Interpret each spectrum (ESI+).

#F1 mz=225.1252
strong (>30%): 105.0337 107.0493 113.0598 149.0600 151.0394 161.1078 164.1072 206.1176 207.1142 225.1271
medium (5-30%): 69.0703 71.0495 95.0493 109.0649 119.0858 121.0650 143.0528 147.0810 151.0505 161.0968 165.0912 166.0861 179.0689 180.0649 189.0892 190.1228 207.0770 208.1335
Ion formula probably C11H17N2O3+. Estimated probability 0.83. It comes off at 86 s.
Annotated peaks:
- 69.0703 = C5H9+
- 71.0495 = C4H7O+
- 95.0493 = C6H7O+
- 105.0337 = C7H5O+
- 107.0493 = C7H7O+
- 109.0649 = C7H9O+
- 113.0598 = C6H9O2+
- 119.0858 = C9H11+
- 121.0650 = C8H9O+
- 147.0810 = C10H11O+ (CH6N2O2 lost)
- 149.0600 = C9H9O2+ (C2H8N2O lost)
- 151.0394 = C8H7O3+ (C3H10N2 lost)
- 151.0505 = C7H7N2O2+ (C4H10O lost)
- 161.1078 = C10H13N2+ (CH2O2 + H2O lost)
- 164.1072 = C10H14NO+ (CH3NO2 lost)
- 165.0912 = C10H13O2+ (CH4N2O lost)
- 166.0861 = C9H12NO2+ (C2H5NO lost)
- 180.0649 = C9H10NO3+ (C2H7N lost)
- 207.1142 = C11H15N2O2+ (H2O lost)

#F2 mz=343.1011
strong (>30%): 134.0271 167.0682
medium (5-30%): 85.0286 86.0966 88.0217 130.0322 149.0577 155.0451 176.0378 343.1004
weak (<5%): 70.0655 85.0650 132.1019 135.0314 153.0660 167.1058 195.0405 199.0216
Mass differences fit C6H8O6 to 167.0682. By mass alone: 155.0451 C6H7N2O3+, 86.0966 C5H12N+, 85.0286 C4H5O2+. It comes off at 86 s.

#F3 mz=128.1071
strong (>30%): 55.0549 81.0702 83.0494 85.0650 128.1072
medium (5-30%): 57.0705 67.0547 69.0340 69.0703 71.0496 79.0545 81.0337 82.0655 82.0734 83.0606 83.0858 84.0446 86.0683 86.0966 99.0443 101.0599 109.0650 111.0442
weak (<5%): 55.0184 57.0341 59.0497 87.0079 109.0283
Ion C7H14NO+, likely [M+H]+ of C7H13NO; structure open. Estimated probability 0.73. It comes off at 87 s.
Chance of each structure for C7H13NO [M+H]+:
- 3-quinuclidinol, OC1CN2CCC1CC2: 0.11
- 1-amino-5-methylhex-4-en-3-one, CC(C)=CC(=O)CCN: 0.03
- something else: 0.86
Annotated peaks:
- 55.0184 = C3H3O+ (C4H11N lost)
- 55.0549 = C4H7+ (C3H7NO lost)
- 57.0341 = C3H5O+ (C4H9N lost)
- 57.0705 = C4H9+ (C3H5NO lost)
- 59.0497 = C3H7O+ (C4H7N lost)
- 67.0547 = C5H7+ (C2H7NO lost)
- 69.0340 = C4H5O+ (C3H9N lost)
- 69.0703 = C5H9+ (C2H5NO lost)
- 71.0496 = C4H7O+ (C3H7N lost)
- 79.0545 = C6H7+ (CH7NO lost)
- 81.0702 = C6H9+ (CH5NO lost)
- 82.0655 = C5H8N+ (C2H6O lost)
- 83.0494 = C5H7O+ (C2H7N lost)
- 83.0858 = C6H11+ (CH3NO lost)
- 84.0446 = C4H6NO+ (C3H8 lost)
- 85.0650 = C5H9O+ (C2H5N lost)
- 86.0966 = C5H12N+ (C2H2O lost)
- 128.1072 = C7H14NO+ precursor

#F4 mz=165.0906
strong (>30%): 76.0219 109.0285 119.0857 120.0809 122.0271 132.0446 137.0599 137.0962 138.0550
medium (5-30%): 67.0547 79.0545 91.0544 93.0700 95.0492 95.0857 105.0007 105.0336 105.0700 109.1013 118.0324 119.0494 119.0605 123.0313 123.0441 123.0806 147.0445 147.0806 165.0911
Mass differences fit CO to 137.0962, C2H4 to 137.0599, CH2O2 to 119.0857, C4H8 to 109.0285. By mass alone: 120.0809 C8H10N+, 119.0857 C9H11+, 119.0605 C7H7N2+, 109.1013 C8H13+, 105.0700 C8H9+, 95.0857 C7H11+, 93.0700 C7H9+, 91.0544 C7H7+, 79.0545 C6H7+, 67.0547 C5H7+. It comes off at 87 s.

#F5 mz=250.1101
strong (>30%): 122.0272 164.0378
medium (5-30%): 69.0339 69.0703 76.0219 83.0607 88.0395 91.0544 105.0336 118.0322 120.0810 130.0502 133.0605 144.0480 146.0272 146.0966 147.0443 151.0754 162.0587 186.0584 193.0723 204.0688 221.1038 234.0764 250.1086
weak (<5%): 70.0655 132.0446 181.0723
Ion C10H20NO4S+, likely [M+H]+ of C10H19NO4S; structure open. Likely class: Carboxylic acids and derivatives. A better scan would help confirm this. Estimated probability 0.80. It comes off at 88 s.
Chance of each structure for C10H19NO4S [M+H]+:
- N-acetylfelinine*, CC(=O)NC(CSC(C)(C)CCO)C(=O)O: 0.21
- something else: 0.79
Annotated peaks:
- 69.0339 = C4H5O+
- 69.0703 = C5H9+
- 70.0655 = C4H8N+
- 76.0219 = C2H6NS+
- 88.0395 = C3H6NO2+
- 91.0544 = C7H7+
- 105.0336 = C7H5O+
- 118.0322 = C4H8NOS+
- 120.0810 = C8H10N+
- 122.0272 = C3H8NO2S+
- 130.0502 = C5H8NO3+
- 132.0446 = C8H6NO+
- 144.0480 = C6H10NOS+
- 146.0272 = C5H8NO2S+
- 146.0966 = C10H12N+
- 151.0754 = C9H11O2+ (CH9NO2S lost)
- 162.0587 = C6H12NO2S+ (C4H8O2 lost)
- 164.0378 = C5H10NO3S+ (C5H10O lost)
- 186.0584 = C8H12NO2S+ (C2H8O2 lost)
- 204.0688 = C8H14NO3S+ (C2H6O lost)
- 250.1086 = C10H20NO4S+ precursor

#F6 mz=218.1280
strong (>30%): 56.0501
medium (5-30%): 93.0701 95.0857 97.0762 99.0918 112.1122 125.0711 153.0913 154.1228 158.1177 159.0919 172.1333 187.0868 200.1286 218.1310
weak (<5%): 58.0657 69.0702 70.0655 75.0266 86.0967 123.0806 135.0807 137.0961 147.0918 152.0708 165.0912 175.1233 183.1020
[M+H]+ of C12H15N3O; a weak lead is Noramidopyrine, CNc1c(C)n(C)n(-c2ccccc2)c1=O or something close to it. Estimated probability 0.60. It comes off at 89 s.
Chance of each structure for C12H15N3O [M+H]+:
- Noramidopyrine, CNc1c(C)n(C)n(-c2ccccc2)c1=O: 0.44
- something else: 0.56
Annotated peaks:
- 56.0501 = C3H6N+
- 58.0657 = C3H8N+
- 69.0702 = C5H9+
- 70.0655 = C4H8N+
- 93.0701 = C7H9+
- 95.0857 = C7H11+
- 97.0762 = C5H9N2+
- 99.0918 = C5H11N2+
- 125.0711 = C6H9N2O+ (C6H7N lost)
- 135.0807 = C9H11O+ (C3H5N3 lost)
- 159.0919 = C10H11N2+ (C2H5NO lost)
- 187.0868 = C11H11N2O+ (CH5N lost)
- 218.1310 = C12H16N3O+ precursor

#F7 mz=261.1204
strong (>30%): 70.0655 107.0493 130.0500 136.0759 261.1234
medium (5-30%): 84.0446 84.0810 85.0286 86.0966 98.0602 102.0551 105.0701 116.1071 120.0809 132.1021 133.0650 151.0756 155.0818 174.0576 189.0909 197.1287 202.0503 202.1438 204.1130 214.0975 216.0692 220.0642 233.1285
By mass alone: 155.0818 C7H11N2O2+, 130.0500 C5H8NO3+, 120.0809 C8H10N+, 105.0701 C8H9+, 102.0551 C4H8NO2+, 86.0966 C5H12N+, 85.0286 C4H5O2+, 84.0810 C5H10N+, 84.0446 C4H6NO+, 70.0655 C4H8N+. It comes off at 89 s.

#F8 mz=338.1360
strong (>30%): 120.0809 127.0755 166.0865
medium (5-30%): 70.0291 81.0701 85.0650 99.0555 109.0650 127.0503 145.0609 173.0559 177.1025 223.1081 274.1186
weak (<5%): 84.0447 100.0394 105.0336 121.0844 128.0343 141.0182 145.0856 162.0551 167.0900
[M+H]+ of C15H19N3O6; a weak lead is Asp-Gly-Phe, NC(CC(=O)O)C(=O)NCC(=O)NC(Cc1ccccc1)C(=O)O or something close to it. Estimated probability 0.51. It comes off at 89 s.
Chance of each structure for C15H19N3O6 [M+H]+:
- Asp-Gly-Phe, NC(CC(=O)O)C(=O)NCC(=O)NC(Cc1ccccc1)C(=O)O: 0.22
- something else: 0.78
Annotated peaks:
- 70.0291 = C3H4NO+
- 81.0701 = C6H9+
- 85.0650 = C5H9O+
- 99.0555 = C4H7N2O+
- 100.0394 = C4H6NO2+
- 105.0336 = C7H5O+
- 109.0650 = C7H9O+
- 120.0809 = C8H10N+
- 127.0503 = C5H7N2O2+
- 127.0755 = C7H11O2+
- 145.0609 = C5H9N2O3+
- 162.0551 = C9H8NO2+
- 166.0865 = C9H12NO2+
- 173.0559 = C6H9N2O4+
- 177.1025 = C10H13N2O+
- 223.1081 = C11H15N2O3+
- 274.1186 = C14H16N3O3+ (CH2O2 + H2O lost)

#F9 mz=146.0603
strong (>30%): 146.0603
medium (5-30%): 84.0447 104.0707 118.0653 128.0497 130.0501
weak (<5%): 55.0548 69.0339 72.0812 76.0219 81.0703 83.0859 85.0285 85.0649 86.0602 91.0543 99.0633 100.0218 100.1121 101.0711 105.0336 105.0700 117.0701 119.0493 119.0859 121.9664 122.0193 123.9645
Ion formula C9H8NO+; adduct and structure open. May be an in-source fragment. It comes off at 90 s.

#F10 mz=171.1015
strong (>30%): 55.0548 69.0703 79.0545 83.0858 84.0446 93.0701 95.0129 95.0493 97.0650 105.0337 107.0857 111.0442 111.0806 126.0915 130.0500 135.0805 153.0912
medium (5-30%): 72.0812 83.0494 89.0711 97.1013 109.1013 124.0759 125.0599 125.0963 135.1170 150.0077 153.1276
Ion C9H15O3+, likely [M+H]+ of C9H14O3; structure open. Estimated probability 0.72. It comes off at 91 s.
Annotated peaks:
- 55.0548 = C4H7+
- 69.0703 = C5H9+
- 79.0545 = C6H7+ (C3H8O3 lost)
- 83.0494 = C5H7O+ (C4H8O2 lost)
- 83.0858 = C6H11+ (C3H4O3 lost)
- 93.0701 = C7H9+ (C2H6O3 lost)
- 95.0493 = C6H7O+ (C3H8O2 lost)
- 97.0650 = C6H9O+ (C3H6O2 lost)
- 97.1013 = C7H13+ (C2H2O3 lost)
- 105.0337 = C7H5O+ (C2H10O2 lost)
- 107.0857 = C8H11+ (CH2O2 + H2O lost)
- 109.1013 = C8H13+ (CH2O3 lost)
- 111.0442 = C6H7O2+ (C3H8O lost)
- 111.0806 = C7H11O+ (C2H4O2 lost)
- 125.0599 = C7H9O2+ (C2H6O lost)
- 125.0963 = C8H13O+ (CH2O2 lost)
- 135.0805 = C9H11O+ (2 H2O lost)
- 153.0912 = C9H13O2+ (H2O lost)

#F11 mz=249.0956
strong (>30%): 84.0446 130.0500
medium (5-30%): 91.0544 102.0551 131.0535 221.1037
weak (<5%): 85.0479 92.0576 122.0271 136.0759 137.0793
[M+H-H2O]+ of C13H15NO5; a weak lead is N-Phenylacetylglutamic acid, O=C(O)CCC(NC(=O)Cc1ccccc1)C(=O)O or something close to it. Likely class: Carboxylic acids and derivatives. The selected precursor is its M+1 isotope peak. Estimated probability 0.51. It comes off at 92 s.

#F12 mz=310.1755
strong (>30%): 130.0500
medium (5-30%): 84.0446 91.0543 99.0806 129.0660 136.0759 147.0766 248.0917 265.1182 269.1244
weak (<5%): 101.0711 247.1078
Ion formula probably C15H24N3O4+. Likely class: Carboxylic acids and derivatives. Estimated probability 0.89. It comes off at 93 s.
Annotated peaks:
- 84.0446 = C4H6NO+
- 91.0543 = C7H7+
- 99.0806 = C6H11O+
- 129.0660 = C5H9N2O2+
- 130.0500 = C5H8NO3+
- 136.0759 = C8H10NO+
- 147.0766 = C5H11N2O3+
- 247.1078 = C13H15N2O3+ (C2H9NO lost)
- 265.1182 = C13H17N2O4+ (C2H7N lost)

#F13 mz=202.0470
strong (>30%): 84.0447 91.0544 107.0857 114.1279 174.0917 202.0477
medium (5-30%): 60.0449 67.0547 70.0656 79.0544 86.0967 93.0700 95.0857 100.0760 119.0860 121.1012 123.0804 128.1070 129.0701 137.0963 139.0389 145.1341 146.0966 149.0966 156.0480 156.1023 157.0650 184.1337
Ion formula probably C9H9NNaO3+. Another ion of the same compound would help confirm this. It comes off at 96 s.

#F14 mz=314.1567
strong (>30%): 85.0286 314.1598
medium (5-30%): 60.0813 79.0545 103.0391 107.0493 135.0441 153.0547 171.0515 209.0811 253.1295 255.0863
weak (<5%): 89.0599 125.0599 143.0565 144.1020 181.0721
By mass alone: 103.0391 C4H7O3+, 85.0286 C4H5O2+, 79.0545 C6H7+, 60.0813 C3H10N+. It comes off at 96 s.

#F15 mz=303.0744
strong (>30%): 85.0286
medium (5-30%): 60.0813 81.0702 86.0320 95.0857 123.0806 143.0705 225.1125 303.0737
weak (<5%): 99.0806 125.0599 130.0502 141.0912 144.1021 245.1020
Likely Phenylacetylglutamine, NC(=O)CCC(NC(=O)Cc1ccccc1)C(=O)O (C13H16N2O4, [M+K]+). Likely class: Carboxylic acids and derivatives. Another ion of the same compound would help confirm this. Estimated probability 0.88. It comes off at 98 s.
Annotated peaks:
- 60.0813 = C3H10N+
- 81.0702 = C6H9+
- 85.0286 = C4H5O2+
- 95.0857 = C7H11+
- 123.0806 = C8H11O+
- 125.0599 = C7H9O2+
- 141.0912 = C8H13O2+
- 143.0705 = C7H11O3+
- 144.1021 = C7H14NO2+
- 303.0737 = C13H16KN2O4+ precursor

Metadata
Sample origin: Homo sapiens
MS platform: Q Exactive
Preparation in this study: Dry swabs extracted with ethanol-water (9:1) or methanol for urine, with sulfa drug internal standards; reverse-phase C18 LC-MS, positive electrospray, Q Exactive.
Sample: method: C18 positive ESI, Q Exactive; clinical group: healthy; material: urine; extract: methanol
Study: Amerindians UrbanizationGradient
MassIVE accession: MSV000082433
